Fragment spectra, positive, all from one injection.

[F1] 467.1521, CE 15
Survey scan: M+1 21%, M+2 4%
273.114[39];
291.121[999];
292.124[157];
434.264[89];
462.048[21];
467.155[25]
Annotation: Tentative composition C20H28NaO11+. Confidence 0.63. It comes off at 422 s.

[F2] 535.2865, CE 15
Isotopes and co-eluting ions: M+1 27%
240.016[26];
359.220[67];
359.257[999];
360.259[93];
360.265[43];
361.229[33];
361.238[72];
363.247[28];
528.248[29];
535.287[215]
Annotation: C27H44NaO9+; most likely C27H44O9 as [M+Na]+. No structure assigned. Likely class: Steroids and steroid derivatives. A better scan would help confirm this. Confidence 0.92. It comes off at 419 s.
Chance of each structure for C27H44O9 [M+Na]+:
Pregnanetriol 3a-O-b-glucuronide, CC(O)C1(O)CCC2C3CCC4CC(OC5OC(C(=O)O)C(O)C(O)C5O)CCC4(C)C3CCC21C (0.08)
CC(O)C1CCC2C3CC(O)C4CC(OC5OC(C(=O)O)C(O)C(O)C5O)CCC4(C)C3CCC12C (0.04)
none of these (0.88)

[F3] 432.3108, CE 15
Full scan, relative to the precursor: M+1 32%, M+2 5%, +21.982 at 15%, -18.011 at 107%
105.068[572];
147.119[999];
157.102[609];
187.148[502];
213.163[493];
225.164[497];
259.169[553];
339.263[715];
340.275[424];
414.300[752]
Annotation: The ion is C26H42NO4+. Likely class: Steroids and steroid derivatives. Confidence 0.98. It comes off at 420 s.

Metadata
Mass spectrometer: Waters SYNAPT G2-S
